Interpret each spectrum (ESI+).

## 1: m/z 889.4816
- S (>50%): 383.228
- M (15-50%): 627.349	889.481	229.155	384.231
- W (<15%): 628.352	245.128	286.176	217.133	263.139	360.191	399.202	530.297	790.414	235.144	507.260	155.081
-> Tentatively CCC(C)C(NC(=O)C1CCCN1C(=O)CNC(=O)C1CCCN1C(=O)C(Cc1ccccc1)NC(=O)C1CCCN1C(=O)C(Cc1ccc(O)cc1)NC(=O)C(N)C(C)C)C(=O)O or a related isomer (C46H64N8O10, [M+H]+). Confidence 0.51. Retention time: 4.9 min.
Fragment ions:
- 889.481 C46H65N8O10+ precursor
- 263.139 C14H19N2O3+
- 229.155 C11H21N2O3+
- 217.133 C13H17N2O+
Structure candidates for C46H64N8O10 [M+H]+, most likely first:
- CCC(C)C(NC(=O)C1CCCN1C(=O)CNC(=O)C1CCCN1C(=O)C(Cc1ccccc1)NC(=O)C1CCCN1C(=O)C(Cc1ccc(O)cc1)NC(=O)C(N)C(C)C)C(=O)O (0.38)
- not listed (0.62)

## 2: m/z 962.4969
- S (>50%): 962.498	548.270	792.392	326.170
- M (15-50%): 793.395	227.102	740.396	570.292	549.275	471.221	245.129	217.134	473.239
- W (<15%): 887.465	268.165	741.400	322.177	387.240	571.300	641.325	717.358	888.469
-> Likely formula C48H67N9O12 ([M+H]+, ion C48H68N9O12+). Likely class: Carboxylic acids and derivatives. Confidence 0.85. Retention time: 5.0 min.
Fragment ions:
- 962.498 C48H68N9O12+ precursor
- 887.465 C46H63N8O10+ loss of C2H5NO2
- 268.165 C13H22N3O3+
- 217.134 C13H17N2O+
Structure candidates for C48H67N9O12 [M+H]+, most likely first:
- CC(NC(=O)C(N)C(C)C)C(=O)N1CCCC1C(=O)NC(Cc1ccccc1)C(=O)N1CCCC1C(=O)NC(CCC(=O)O)C(=O)NC(C(=O)NC(Cc1ccccc1)C(=O)NCC(=O)O)C(C)C (in silico) (0.14)
- not listed (0.86)

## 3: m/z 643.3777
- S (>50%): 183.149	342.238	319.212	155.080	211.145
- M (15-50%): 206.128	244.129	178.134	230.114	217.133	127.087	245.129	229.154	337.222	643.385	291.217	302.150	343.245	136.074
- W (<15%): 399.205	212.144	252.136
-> Tentatively CCC(C)C(NC(=O)C1CCCN1C(=O)C(Cc1ccccc1)NC(=O)C1CCCN1C(=O)CN)C(=O)NC(CC(C)C)C(=O)O or a related isomer (C33H50N6O7, [M+H]+). Confidence 0.51. Retention time: 5.0 min.
Fragment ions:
- 643.385 C33H51N6O7+ precursor
- 302.150 C16H20N3O3+
- 252.136 C17H18NO+
- 245.129 C14H17N2O2+
- 244.129 C10H18N3O4+
- 229.154 C11H21N2O3+
- 217.133 C13H17N2O+
- 211.145 C11H19N2O2+
- 206.128 C11H16N3O+
- 183.149 C10H19N2O+
- 155.080 C7H11N2O2+
- 136.074 C8H10NO+
- 127.087 C6H11N2O+
Structure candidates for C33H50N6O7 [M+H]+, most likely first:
- CCC(C)C(NC(=O)C(NC(=O)C1CCCN1C(=O)C(Cc1ccccc1)NC(=O)C1CCCN1C(=O)CN)C(C)CC)C(=O)O (0.09)
- CCC(C)C(NC(=O)C1CCCN1C(=O)C(Cc1ccccc1)NC(=O)C1CCCN1C(=O)CN)C(=O)NC(CC(C)C)C(=O)O (0.03)
- not listed (0.88)

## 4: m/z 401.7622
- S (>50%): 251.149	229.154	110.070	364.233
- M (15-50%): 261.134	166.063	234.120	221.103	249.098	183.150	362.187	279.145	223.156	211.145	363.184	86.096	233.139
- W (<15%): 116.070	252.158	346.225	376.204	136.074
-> Fragments with one fitting formula: 116.070 C5H10NO2+, 86.096 C5H12N+. Possible markers: 86.096 (leucine or isoleucine immonium). No formula scored well. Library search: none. Retention time: 5.1 min.

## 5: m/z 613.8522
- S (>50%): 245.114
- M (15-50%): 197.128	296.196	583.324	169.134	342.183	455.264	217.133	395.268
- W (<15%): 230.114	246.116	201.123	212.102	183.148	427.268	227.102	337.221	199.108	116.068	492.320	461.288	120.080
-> Fragments with one fitting formula: 169.134 C9H17N2O+, 120.080 C8H10N+. No formula scored well. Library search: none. Retention time: 5.2 min.

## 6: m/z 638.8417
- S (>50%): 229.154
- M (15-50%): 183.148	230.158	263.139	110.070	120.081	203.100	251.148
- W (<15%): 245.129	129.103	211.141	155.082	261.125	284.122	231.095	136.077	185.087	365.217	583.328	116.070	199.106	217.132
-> Fragments with one fitting formula: 120.081 C8H10N+, 116.070 C5H10NO2+. Possible markers: 120.081 (phenylalanine immonium). No formula scored well. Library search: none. Retention time: 5.2 min.

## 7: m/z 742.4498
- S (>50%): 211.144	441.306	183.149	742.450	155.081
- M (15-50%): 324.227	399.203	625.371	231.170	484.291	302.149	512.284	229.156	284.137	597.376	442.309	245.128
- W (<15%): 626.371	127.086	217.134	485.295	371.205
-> Tentatively CCC(C)C(NC(=O)C(NC(=O)C1CCCN1C(=O)C(Cc1ccccc1)NC(=O)C1CCCN1C(=O)CN)C(C)CC)C(=O)NC(C(=O)O)C(C)C or a related isomer (C38H59N7O8, [M+H]+). Confidence 0.52. Retention time: 5.2 min.
Fragment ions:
- 742.450 C38H60N7O8+ precursor
- 324.227 C17H30N3O3+
- 302.149 C16H20N3O3+
- 284.137 C16H18N3O2+
- 245.128 C14H17N2O2+
- 231.170 C11H23N2O3+
- 217.134 C13H17N2O+
- 211.144 C11H19N2O2+
- 183.149 C10H19N2O+
- 155.081 C7H11N2O2+
- 127.086 C6H11N2O+
Structure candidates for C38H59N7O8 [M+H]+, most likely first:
- CCC(C)C(NC(=O)C(NC(=O)C1CCCN1C(=O)C(Cc1ccccc1)NC(=O)C1CCCN1C(=O)CN)C(C)CC)C(=O)NC(C(=O)O)C(C)C (0.42)
- CCC(C)C(NC(=O)C1CCCN1C(=O)C(Cc1ccccc1)NC(=O)C1CCCN1C(=O)CN)C(=O)NC(CC(C)C)C(=O)NC(C(=O)O)C(C)C (0.12)
- not listed (0.46)

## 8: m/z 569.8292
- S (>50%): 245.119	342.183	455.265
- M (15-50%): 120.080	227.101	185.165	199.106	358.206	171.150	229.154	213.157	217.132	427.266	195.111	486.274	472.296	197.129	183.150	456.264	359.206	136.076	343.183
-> Fragments with one fitting formula: 171.150 C9H19N2O+, 120.080 C8H10N+. Possible markers: 120.080 (phenylalanine immonium). No formula scored well. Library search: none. Retention time: 5.2 min.

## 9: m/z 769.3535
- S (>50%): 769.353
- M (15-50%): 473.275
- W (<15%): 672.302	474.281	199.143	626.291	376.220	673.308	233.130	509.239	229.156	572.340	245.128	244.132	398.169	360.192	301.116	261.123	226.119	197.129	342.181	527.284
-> Likely formula C39H50N6O9 ([M+Na]+, ion C39H50N6NaO9+). Likely class: Polypeptides. This ion alone may not settle the call. Confidence 0.90. Retention time: 5.3 min.
Fragment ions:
- 769.353 C39H50N6NaO9+ precursor
- 199.143 C10H19N2O2+

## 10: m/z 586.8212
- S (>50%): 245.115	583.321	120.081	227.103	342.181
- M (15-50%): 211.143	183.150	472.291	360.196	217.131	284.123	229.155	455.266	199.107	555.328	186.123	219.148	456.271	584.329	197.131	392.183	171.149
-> Fragments with one fitting formula: 120.081 C8H10N+. Possible markers: 120.081 (phenylalanine immonium). No formula scored well. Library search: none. Retention time: 5.4 min.

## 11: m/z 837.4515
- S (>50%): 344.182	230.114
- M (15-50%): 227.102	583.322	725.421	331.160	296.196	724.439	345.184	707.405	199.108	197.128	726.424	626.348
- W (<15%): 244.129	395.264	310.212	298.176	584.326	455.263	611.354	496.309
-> No formula scored well. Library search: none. Retention time: 5.4 min.

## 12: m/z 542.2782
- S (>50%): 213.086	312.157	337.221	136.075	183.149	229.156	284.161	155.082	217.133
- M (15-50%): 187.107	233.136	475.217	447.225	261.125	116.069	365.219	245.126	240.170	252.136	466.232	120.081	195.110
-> Fragments with one fitting formula: 120.081 C8H10N+, 116.069 C5H10NO2+. Possible markers: 120.081 (phenylalanine immonium). No formula scored well. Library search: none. Retention time: 5.9 min.

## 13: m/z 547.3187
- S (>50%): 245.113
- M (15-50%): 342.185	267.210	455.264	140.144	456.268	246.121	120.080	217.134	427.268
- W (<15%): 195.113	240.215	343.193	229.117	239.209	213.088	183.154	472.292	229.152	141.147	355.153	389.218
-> Fragments with one fitting formula: 140.144 C9H18N+, 120.080 C8H10N+. Possible markers: 120.080 (phenylalanine immonium). No formula scored well. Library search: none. Retention time: 6.0 min.

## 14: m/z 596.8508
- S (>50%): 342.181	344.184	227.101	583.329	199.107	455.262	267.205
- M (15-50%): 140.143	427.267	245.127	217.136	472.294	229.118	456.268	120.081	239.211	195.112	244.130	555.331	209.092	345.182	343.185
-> Fragments with one fitting formula: 140.143 C9H18N+, 120.081 C8H10N+. Possible markers: 120.081 (phenylalanine immonium). No formula scored well. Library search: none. Retention time: 6.0 min.

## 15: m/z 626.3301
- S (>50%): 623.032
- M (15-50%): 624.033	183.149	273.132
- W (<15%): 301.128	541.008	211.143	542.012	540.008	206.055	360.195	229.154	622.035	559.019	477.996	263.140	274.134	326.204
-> Likely formula C31H43N7O7 ([M+H]+, ion C31H44N7O7+). Some main peaks are unassigned, so the spectrum may be mixed. Retention time: 6.0 min.

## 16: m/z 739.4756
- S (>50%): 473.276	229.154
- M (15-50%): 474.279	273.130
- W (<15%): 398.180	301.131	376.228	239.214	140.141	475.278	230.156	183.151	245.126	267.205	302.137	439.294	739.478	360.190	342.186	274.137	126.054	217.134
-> Likely formula C40H62N6O7 ([M+H]+, ion C40H63N6O7+). This scan alone may not settle the call. Confidence 0.80. Retention time: 6.1 min.
Fragment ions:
- 739.478 C40H63N6O7+ precursor
- 398.180 C20H24N5O4+
- 360.190 C19H26N3O4+
- 301.131 C20H17N2O+
- 267.205 C15H27N2O2+
- 245.126 C14H17N2O2+
- 229.154 C11H21N2O3+

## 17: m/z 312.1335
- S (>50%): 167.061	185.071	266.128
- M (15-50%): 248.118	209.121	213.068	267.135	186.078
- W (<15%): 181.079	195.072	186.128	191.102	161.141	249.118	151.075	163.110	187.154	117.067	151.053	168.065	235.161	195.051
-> [M+H]+ of C17H17N3O3; best candidate, uncertain: CC(C)C(NC(=O)c1cc2c(cn1)[nH]c1ccccc12)C(=O)O. Confidence 0.55. Retention time: 6.1 min.
Fragment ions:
- 266.128 C16H16N3O+ loss of CH2O2
- 248.118 C16H14N3+ loss of CH2O2 + H2O
- 186.128 C13H16N+
- 185.071 C11H9N2O+
- 167.061 C11H7N2+
- 163.110 C11H15O+
- 151.075 C9H11O2+
- 151.053 C12H7+
Structure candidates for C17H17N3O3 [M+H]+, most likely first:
- CC(C)C(NC(=O)c1cc2c(cn1)[nH]c1ccccc12)C(=O)O (0.55)
- CC(C)C(NC(=O)c1nccc2c1[nH]c1ccccc12)C(=O)O (in silico) (0.05)
- not listed (0.40)

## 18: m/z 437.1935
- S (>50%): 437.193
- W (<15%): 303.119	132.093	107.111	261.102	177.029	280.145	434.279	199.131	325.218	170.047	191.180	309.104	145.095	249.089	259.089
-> Likely formula C24H30O6 ([M+Na]+, ion C24H30NaO6+). This scan alone may not settle the call. Confidence 0.91. Retention time: 6.2 min.
Fragment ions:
- 437.193 C24H30NaO6+ precursor
- 191.180 C14H23+
Structure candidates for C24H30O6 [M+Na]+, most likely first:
- Dimethyldibenzylidene sorbitol, Cc1ccc(C2OC3COC(c4ccc(C)c(C)c4)OC3C(C(O)CO)O2)cc1C (0.21)
- CCc1ccc(C2OC3COC(c4ccc(CC)cc4)OC3C(C(O)CO)O2)cc1 (0.05)
- Cc1ccc(C2OC3COC(c4ccc(C)cc4C)OC3C(C(O)CO)O2)c(C)c1 (0.04)
- Cc1ccc(C2OCC(C3OC(c4ccc(C)c(C)c4)OC3C(O)CO)O2)cc1C (0.04)
- not listed (0.66)

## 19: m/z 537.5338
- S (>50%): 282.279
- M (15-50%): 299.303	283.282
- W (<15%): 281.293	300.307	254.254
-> Tentatively N-[2-(hexadecanoylamino)ethyl]hexadecanamide, CCCCCCCCCCCCCCCC(=O)NCCNC(=O)CCCCCCCCCCCCCCC or a related isomer (C34H68N2O2, [M+H]+). Likely class: Fatty Acyls. This scan alone may not settle the call. Confidence 0.59. Retention time: 6.3 min.
Fragment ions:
- 299.303 C18H39N2O+
- 282.279 C18H36NO+
- 281.293 C18H37N2+
Structure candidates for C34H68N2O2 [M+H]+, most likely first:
- N-[2-(hexadecanoylamino)ethyl]hexadecanamide, CCCCCCCCCCCCCCCC(=O)NCCNC(=O)CCCCCCCCCCCCCCC (0.59)
- not listed (0.41)

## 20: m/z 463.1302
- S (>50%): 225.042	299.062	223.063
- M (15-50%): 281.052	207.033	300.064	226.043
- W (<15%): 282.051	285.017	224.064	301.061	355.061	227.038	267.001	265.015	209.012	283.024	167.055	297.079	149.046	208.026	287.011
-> No formula scored well. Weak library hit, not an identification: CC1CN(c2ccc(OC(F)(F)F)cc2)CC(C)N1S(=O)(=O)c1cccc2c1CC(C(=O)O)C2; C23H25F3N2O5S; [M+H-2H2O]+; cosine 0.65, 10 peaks. Retention time: 6.5 min.

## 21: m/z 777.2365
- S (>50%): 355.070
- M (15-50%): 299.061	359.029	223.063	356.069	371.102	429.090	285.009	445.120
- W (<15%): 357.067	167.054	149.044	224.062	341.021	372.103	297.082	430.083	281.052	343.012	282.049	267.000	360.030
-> Likely siloxane background ion. Confidence 0.95. Retention time: 6.5 min.

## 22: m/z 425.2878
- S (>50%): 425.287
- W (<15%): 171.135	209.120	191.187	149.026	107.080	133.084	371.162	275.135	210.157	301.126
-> Tentative composition C19H41N2O8+. This scan alone may not settle the call. Retention time: 6.6 min.

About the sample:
Organism or sample type: Staphylococcus aureus
Acquired on: impact
Study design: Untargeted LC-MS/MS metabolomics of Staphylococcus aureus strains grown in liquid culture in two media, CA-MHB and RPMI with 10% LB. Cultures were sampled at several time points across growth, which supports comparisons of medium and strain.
Method: positive polarity, MS2
Strain: LAC
Time: 3.5 h
Medium: CA-MHB
Data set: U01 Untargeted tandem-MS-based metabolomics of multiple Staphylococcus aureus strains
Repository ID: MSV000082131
